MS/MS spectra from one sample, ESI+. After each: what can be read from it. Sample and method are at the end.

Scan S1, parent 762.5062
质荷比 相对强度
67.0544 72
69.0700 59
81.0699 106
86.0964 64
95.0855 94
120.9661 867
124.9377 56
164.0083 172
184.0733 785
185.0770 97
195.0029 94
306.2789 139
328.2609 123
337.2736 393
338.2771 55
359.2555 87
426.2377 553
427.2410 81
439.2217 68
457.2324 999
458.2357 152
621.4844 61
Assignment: Best ion formula, uncertain: C41H74NNaO8P+. Confidence 0.71. Retention time: 8.1 min.
Peaks:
m/z 621.4844 C39H66NaO4+
m/z 457.2324 C21H39NaO7P+
m/z 439.2217 C21H37NaO6P+
m/z 426.2377 C20H38NNaO5P+
m/z 359.2555 C21H36NaO3+
m/z 337.2736 C21H37O3+
m/z 328.2609 C20H35NNaO+
m/z 306.2789 C20H36NO+
m/z 195.0029 C3H9NaO6P+
m/z 164.0083 C2H8NNaO4P+
m/z 95.0855 C7H11+
m/z 86.0964 C5H12N+
m/z 81.0699 C6H9+
m/z 69.0700 C5H9+
m/z 67.0544 C5H7+

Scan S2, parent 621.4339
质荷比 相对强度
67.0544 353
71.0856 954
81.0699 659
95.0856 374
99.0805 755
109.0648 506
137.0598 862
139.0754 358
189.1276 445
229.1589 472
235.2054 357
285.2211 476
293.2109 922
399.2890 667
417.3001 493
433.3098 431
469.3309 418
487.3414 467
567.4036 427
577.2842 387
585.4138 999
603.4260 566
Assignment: Mass differences fit 2 H2O to 585.4138, 3 H2O to 567.4036. Low-mass fragments fit 139.0754 C8H11O2+, 137.0598 C8H9O2+, 109.0648 C7H9O+, 99.0805 C6H11O+, 95.0856 C7H11+, 81.0699 C6H9+, 71.0856 C5H11+, 67.0544 C5H7+. Retention time: 7.5 min.

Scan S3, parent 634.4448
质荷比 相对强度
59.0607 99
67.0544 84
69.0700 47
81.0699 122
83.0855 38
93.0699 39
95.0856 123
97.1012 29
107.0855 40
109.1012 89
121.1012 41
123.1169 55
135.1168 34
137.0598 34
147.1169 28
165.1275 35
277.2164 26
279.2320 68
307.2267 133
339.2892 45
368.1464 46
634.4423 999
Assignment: Tentative formulas, best first: C33H65NO8P+ (score 0.75, explains 93%). Top candidate: [M+H]+ of C33H64NO8P. Assuming C33H65NO8P+: peaks explained: 368.1464 C14H27NO8P+, 339.2892 C21H39O3+, 307.2267 C19H31O3+, 279.2320 C18H31O2+, 277.2164 C18H29O2+, 165.1275 C11H17O+, 137.0598 C8H9O2+, 123.1169 C9H15+, 109.1012 C8H13+, 107.0855 C8H11+, 97.1012 C7H13+, 95.0856 C7H11+, 93.0699 C7H9+, 83.0855 C6H11+, 81.0699 C6H9+, 69.0700 C5H9+, 67.0544 C5H7+. Retention time: 9.7 min.

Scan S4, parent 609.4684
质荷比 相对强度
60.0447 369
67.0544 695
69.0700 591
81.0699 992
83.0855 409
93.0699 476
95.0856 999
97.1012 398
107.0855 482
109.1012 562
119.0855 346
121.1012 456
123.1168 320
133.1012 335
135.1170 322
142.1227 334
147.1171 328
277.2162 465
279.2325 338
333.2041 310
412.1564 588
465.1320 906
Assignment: Low-mass fragments fit 142.1227 C8H16NO+, 123.1168 C9H15+, 119.0855 C9H11+, 109.1012 C8H13+, 107.0855 C8H11+, 97.1012 C7H13+, 95.0856 C7H11+, 93.0699 C7H9+, 83.0855 C6H11+, 81.0699 C6H9+, 69.0700 C5H9+, 67.0544 C5H7+, 60.0447 C2H6NO+. Retention time: 8.0 min.

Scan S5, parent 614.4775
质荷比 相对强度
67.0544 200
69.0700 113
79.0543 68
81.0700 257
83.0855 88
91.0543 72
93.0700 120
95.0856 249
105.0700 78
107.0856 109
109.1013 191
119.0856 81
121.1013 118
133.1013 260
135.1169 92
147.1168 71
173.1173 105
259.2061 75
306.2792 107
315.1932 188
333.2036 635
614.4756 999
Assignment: Low-mass fragments fit 173.1173 C9H17O3+, 119.0856 C9H11+, 109.1013 C8H13+, 107.0856 C8H11+, 105.0700 C8H9+, 95.0856 C7H11+, 93.0700 C7H9+, 91.0543 C7H7+, 83.0855 C6H11+, 81.0700 C6H9+, 79.0543 C6H7+, 69.0700 C5H9+, 67.0544 C5H7+. Retention time: 9.6 min.

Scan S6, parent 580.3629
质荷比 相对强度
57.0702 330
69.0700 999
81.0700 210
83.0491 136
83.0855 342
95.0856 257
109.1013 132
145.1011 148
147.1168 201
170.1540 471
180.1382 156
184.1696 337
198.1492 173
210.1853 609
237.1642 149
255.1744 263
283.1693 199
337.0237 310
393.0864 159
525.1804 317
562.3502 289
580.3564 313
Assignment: Tentative formulas, best first: C35H50NO6+ (score 0.84, explains 81%). Assuming C35H50NO6+: fragments: 283.1693 C19H23O2+, 255.1744 C18H23O+, 237.1642 C18H21+, 210.1853 C13H24NO+, 198.1492 C11H20NO2+, 184.1696 C11H22NO+, 180.1382 C11H18NO+, 170.1540 C10H20NO+, 145.1011 C11H13+, 109.1013 C8H13+, 95.0856 C7H11+, 83.0855 C6H11+, 83.0491 C5H7O+, 81.0700 C6H9+, 69.0700 C5H9+, 57.0702 C4H9+. Retention time: 8.3 min.

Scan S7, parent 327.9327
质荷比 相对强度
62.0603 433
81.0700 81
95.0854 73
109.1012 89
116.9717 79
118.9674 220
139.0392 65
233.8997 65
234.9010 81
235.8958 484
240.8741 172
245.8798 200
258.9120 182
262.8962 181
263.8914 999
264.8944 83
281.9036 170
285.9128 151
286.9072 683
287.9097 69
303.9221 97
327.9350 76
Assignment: Likely inorganic or metal-containing ion. Confidence 0.80. Retention time: 12.2 min.

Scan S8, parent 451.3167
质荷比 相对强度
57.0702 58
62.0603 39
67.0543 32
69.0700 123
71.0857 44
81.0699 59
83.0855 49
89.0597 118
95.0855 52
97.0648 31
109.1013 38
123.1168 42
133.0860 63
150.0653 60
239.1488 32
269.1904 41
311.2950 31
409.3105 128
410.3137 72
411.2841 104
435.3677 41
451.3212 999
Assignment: Low-mass fragments fit 123.1168 C9H15+, 109.1013 C8H13+, 97.0648 C6H9O+, 95.0855 C7H11+, 89.0597 C4H9O2+, 83.0855 C6H11+, 81.0699 C6H9+, 71.0857 C5H11+, 69.0700 C5H9+, 67.0543 C5H7+, 62.0603 C2H8NO+, 57.0702 C4H9+. Retention time: 8.1 min.

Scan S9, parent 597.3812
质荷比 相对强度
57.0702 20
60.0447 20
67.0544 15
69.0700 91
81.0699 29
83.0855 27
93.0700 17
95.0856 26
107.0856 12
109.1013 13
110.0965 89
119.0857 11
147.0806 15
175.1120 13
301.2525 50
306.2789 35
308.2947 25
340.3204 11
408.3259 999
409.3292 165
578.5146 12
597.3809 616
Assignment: Low-mass fragments fit 110.0965 C7H12N+, 69.0700 C5H9+. Retention time: 8.7 min.

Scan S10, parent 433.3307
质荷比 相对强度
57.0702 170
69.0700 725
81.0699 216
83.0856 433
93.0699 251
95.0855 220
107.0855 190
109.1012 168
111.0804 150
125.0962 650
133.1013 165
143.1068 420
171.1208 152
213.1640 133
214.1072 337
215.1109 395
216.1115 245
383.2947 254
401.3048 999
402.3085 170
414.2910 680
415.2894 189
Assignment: Best ion formula, uncertain: C27H45O4+. Confidence 0.57. Retention time: 9.0 min.
Peaks:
m/z 401.3048 C26H41O3+
m/z 383.2947 C26H39O2+
m/z 213.1640 C16H21+
m/z 143.1068 C8H15O2+
m/z 125.0962 C8H13O+
m/z 111.0804 C7H11O+
m/z 109.1012 C8H13+
m/z 107.0855 C8H11+
m/z 95.0855 C7H11+
m/z 93.0699 C7H9+
m/z 83.0856 C6H11+
m/z 81.0699 C6H9+
m/z 69.0700 C5H9+
m/z 57.0702 C4H9+

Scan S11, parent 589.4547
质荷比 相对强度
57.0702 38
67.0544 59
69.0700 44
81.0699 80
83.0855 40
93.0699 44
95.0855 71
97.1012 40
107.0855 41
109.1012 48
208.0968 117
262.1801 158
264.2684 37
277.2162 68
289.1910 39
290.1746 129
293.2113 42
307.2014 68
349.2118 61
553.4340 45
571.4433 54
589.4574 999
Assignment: Mass differences fit H2O to 571.4433, 2 H2O to 553.4340. Low-mass fragments fit 109.1012 C8H13+, 107.0855 C8H11+, 97.1012 C7H13+, 95.0855 C7H11+, 93.0699 C7H9+, 83.0855 C6H11+, 81.0699 C6H9+, 69.0700 C5H9+, 67.0544 C5H7+, 57.0702 C4H9+. Tentative formulas, best first: C30H61N4O7+ (score 0.09, explains 95%). Retention time: 8.5 min.

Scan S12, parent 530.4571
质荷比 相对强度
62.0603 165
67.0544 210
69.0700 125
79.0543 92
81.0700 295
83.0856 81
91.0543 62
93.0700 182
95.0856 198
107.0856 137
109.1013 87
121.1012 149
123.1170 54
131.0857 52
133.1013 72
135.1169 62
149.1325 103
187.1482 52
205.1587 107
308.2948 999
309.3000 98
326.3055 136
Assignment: Tentative formulas, best first: C34H60NO3+ (score 0.87, explains 96%). Top candidate: [M+H]+ of C34H59NO3. Assuming C34H60NO3+: fragment formulas: 326.3055 C20H40NO2+, 308.2948 C20H38NO+, 205.1587 C14H21O+, 187.1482 C14H19+, 149.1325 C11H17+, 131.0857 C10H11+, 123.1170 C9H15+, 109.1013 C8H13+, 107.0856 C8H11+, 95.0856 C7H11+, 93.0700 C7H9+, 91.0543 C7H7+, 83.0856 C6H11+, 81.0700 C6H9+, 79.0543 C6H7+, 69.0700 C5H9+, 67.0544 C5H7+, 62.0603 C2H8NO+. Retention time: 9.5 min.

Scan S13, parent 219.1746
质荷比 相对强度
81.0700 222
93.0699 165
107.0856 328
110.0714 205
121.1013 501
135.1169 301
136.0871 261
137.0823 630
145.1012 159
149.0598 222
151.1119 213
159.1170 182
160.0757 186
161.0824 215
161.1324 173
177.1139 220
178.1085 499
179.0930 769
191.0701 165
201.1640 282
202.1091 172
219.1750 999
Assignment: Best ion formula, uncertain: C15H23O+. Retention time: 11.8 min.

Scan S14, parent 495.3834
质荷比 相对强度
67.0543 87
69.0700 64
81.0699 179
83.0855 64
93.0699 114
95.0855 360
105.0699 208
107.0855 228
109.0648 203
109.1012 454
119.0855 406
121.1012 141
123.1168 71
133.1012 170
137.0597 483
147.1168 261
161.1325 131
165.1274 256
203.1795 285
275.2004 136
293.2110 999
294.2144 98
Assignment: Best ion formula, uncertain: C33H51O3+. Confidence 0.63. Retention time: 9.2 min.
Peaks:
m/z 293.2110 C18H29O3+
m/z 275.2004 C18H27O2+
m/z 203.1795 C15H23+
m/z 165.1274 C11H17O+
m/z 161.1325 C12H17+
m/z 137.0597 C8H9O2+
m/z 123.1168 C9H15+
m/z 119.0855 C9H11+
m/z 109.1012 C8H13+
m/z 109.0648 C7H9O+
m/z 107.0855 C8H11+
m/z 105.0699 C8H9+
m/z 95.0855 C7H11+
m/z 93.0699 C7H9+
m/z 83.0855 C6H11+
m/z 81.0699 C6H9+
m/z 69.0700 C5H9+
m/z 67.0543 C5H7+

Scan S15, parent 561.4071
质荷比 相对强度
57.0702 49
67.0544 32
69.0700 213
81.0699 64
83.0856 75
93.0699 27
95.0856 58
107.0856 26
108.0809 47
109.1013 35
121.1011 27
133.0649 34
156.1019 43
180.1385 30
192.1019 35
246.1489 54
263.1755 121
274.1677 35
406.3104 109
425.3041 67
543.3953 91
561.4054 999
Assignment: Low-mass fragments fit 156.1019 C8H14NO2+, 109.1013 C8H13+, 108.0809 C7H10N+, 107.0856 C8H11+, 95.0856 C7H11+, 93.0699 C7H9+, 83.0856 C6H11+, 81.0699 C6H9+, 69.0700 C5H9+, 67.0544 C5H7+, 57.0702 C4H9+. Retention time: 8.8 min.

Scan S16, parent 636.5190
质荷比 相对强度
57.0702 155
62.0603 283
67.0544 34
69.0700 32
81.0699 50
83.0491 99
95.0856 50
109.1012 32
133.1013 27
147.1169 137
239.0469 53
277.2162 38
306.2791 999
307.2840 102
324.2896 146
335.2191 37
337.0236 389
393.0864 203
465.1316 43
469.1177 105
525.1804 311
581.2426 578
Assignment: Best ion formula, uncertain: C38H70NO6+. Confidence 0.76. Retention time: 8.2 min.
Peaks:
m/z 324.2896 C20H38NO2+
m/z 306.2791 C20H36NO+
m/z 95.0856 C7H11+
m/z 83.0491 C5H7O+
m/z 81.0699 C6H9+
m/z 62.0603 C2H8NO+
m/z 57.0702 C4H9+

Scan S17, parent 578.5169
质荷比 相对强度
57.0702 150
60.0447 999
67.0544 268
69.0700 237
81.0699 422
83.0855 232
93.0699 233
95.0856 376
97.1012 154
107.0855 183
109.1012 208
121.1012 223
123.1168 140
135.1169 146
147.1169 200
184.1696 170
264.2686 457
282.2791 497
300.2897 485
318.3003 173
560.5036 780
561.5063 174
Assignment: Likely formula C36H67NO4 ([M+H]+, ion C36H68NO4+). Confidence 0.98. Retention time: 8.9 min.
Peaks:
m/z 560.5036 C36H66NO3+
m/z 318.3003 C18H40NO3+
m/z 300.2897 C18H38NO2+
m/z 282.2791 C18H36NO+
m/z 264.2686 C18H34N+
m/z 184.1696 C11H22NO+
m/z 123.1168 C9H15+
m/z 109.1012 C8H13+
m/z 107.0855 C8H11+
m/z 97.1012 C7H13+
m/z 95.0856 C7H11+
m/z 93.0699 C7H9+
m/z 83.0855 C6H11+
m/z 81.0699 C6H9+
m/z 69.0700 C5H9+
m/z 67.0544 C5H7+
m/z 60.0447 C2H6NO+
m/z 57.0702 C4H9+

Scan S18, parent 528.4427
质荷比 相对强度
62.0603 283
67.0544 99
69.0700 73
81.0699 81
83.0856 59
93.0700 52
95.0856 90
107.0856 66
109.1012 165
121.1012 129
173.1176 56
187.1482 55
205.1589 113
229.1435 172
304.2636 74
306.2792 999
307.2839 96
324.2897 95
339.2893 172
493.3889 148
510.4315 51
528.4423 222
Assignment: Tentative formulas, best first: C34H58NO3+ (score 0.75, explains 84%). Top candidate: [M+H]+ of C34H57NO3. Assuming C34H58NO3+: peaks explained: 510.4315 C34H56NO2+, 339.2893 C21H39O3+, 324.2897 C20H38NO2+, 306.2792 C20H36NO+, 304.2636 C20H34NO+, 205.1589 C14H21O+, 187.1482 C14H19+, 173.1176 C9H17O3+, 109.1012 C8H13+, 107.0856 C8H11+, 95.0856 C7H11+, 93.0700 C7H9+, 83.0856 C6H11+, 81.0699 C6H9+, 69.0700 C5H9+, 67.0544 C5H7+, 62.0603 C2H8NO+. Retention time: 9.2 min.

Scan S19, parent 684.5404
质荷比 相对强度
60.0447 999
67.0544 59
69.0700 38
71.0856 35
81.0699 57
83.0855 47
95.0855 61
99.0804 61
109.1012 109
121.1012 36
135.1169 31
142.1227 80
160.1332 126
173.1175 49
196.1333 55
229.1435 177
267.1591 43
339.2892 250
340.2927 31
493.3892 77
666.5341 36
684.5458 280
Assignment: Probably HexCer 33:2;O2, C39H73NO8, as [M+H]+. Confidence 0.82. Retention time: 8.1 min.
Peaks:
m/z 684.5458 C39H74NO8+ (precursor)
m/z 493.3892 C30H53O5+
m/z 339.2892 C21H39O3+
m/z 267.1591 C15H23O4+
m/z 229.1435 C12H21O4+
m/z 196.1333 C11H18NO2+
m/z 173.1175 C9H17O3+
m/z 160.1332 C8H18NO2+
m/z 142.1227 C8H16NO+
m/z 109.1012 C8H13+
m/z 99.0804 C6H11O+
m/z 95.0855 C7H11+
m/z 83.0855 C6H11+
m/z 81.0699 C6H9+
m/z 67.0544 C5H7+
m/z 60.0447 C2H6NO+

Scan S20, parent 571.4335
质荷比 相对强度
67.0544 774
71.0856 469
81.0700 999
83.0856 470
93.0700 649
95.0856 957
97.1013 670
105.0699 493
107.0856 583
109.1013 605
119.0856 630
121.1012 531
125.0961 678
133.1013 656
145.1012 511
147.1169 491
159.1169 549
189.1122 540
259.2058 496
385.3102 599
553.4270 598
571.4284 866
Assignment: Low-mass fragments fit 159.1169 C12H15+, 145.1012 C11H13+, 125.0961 C8H13O+, 119.0856 C9H11+, 109.1013 C8H13+, 107.0856 C8H11+, 105.0699 C8H9+, 97.1013 C7H13+, 95.0856 C7H11+, 93.0700 C7H9+, 83.0856 C6H11+, 81.0700 C6H9+, 71.0856 C5H11+, 67.0544 C5H7+. Tentative formulas, best first: C34H60NaO5+ (score 0.11, explains 95%). Retention time: 7.4 min.

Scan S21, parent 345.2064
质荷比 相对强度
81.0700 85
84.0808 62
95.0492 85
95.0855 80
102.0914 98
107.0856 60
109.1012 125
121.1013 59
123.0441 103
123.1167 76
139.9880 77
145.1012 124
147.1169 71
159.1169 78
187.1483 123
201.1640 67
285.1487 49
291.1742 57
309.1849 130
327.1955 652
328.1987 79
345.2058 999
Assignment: Likely formula C21H28O4 ([M+H]+, ion C21H29O4+). Confidence 0.84. Retention time: 8.7 min.
Peaks:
m/z 345.2058 C21H29O4+ (precursor)
m/z 327.1955 C21H27O3+
m/z 309.1849 C21H25O2+
m/z 291.1742 C21H23O+
m/z 285.1487 C18H21O3+
m/z 201.1640 C15H21+
m/z 187.1483 C14H19+
m/z 159.1169 C12H15+
m/z 145.1012 C11H13+
m/z 123.1167 C9H15+
m/z 123.0441 C7H7O2+
m/z 109.1012 C8H13+
m/z 107.0856 C8H11+
m/z 95.0855 C7H11+
m/z 95.0492 C6H7O+
m/z 81.0700 C6H9+
Possible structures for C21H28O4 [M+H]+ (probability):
CC(C=O)=CCCC(C)C1=CCC2(C)OC3=C(CC12)C(=O)CCC3O, p=10%
something else, p=90%

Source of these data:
Sample origin: Alternaria
Instrument: Q Exactive
Study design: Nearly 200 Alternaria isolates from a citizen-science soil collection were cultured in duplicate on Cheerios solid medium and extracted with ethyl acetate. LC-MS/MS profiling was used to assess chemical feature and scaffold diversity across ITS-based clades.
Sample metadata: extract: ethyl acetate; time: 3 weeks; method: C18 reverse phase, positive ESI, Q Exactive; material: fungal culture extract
Project: Chemical and Genetic Fungal Diversity
